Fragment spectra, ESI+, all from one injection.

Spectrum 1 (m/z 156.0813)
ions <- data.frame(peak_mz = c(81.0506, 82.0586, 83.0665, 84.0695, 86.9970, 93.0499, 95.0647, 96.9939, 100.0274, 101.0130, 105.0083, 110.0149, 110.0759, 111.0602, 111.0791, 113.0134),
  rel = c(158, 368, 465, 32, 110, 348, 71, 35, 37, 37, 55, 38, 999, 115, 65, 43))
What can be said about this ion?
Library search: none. No formula scored well. Neutral losses: CH3NO to 111.0602, CH2O2 to 110.0759. Observed at 0.3 min.

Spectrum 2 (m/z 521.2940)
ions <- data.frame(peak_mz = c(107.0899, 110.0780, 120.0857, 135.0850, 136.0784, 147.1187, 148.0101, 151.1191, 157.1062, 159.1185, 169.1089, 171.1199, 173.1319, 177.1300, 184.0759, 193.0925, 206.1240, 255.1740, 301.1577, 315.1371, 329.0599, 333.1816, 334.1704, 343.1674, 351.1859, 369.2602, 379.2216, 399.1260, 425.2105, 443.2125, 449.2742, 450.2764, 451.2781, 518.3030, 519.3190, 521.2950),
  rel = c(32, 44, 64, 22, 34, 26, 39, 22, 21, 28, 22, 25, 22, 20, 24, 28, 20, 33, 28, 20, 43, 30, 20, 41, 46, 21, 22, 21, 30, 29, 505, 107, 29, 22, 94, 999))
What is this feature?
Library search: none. No formula scored well. Fragments with one fitting formula: 159.1185 C12H15+, 147.1187 C11H15+. Observed at 4.5 min.

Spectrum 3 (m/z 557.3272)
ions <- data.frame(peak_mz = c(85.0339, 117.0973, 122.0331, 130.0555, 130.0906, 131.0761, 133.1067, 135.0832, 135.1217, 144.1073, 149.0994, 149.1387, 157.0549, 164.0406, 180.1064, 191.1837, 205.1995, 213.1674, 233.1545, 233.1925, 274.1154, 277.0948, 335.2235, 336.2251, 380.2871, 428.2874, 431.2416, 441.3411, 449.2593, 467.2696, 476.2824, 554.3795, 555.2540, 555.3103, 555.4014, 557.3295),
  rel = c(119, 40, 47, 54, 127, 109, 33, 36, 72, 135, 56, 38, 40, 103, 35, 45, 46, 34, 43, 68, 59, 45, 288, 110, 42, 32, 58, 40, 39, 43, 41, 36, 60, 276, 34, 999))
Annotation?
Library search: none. No formula scored well. Neutral losses: C5H7NO3 to 428.2874. Observed at 5.7 min.

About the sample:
Organism: Mus musculus
Instrument: impact
Method: LC-MS C18 positive ESI, maXis Impact
Treatment: uninfected control
Latitude and longitude as deposited: 32.84 N, 117.26 W
Infection phase: post
Material: feces
Extract: 50% methanol
Time: day 21 post-infection
Health: healthy
Tags: Chagas, fecal, Trypanosoma cruzi
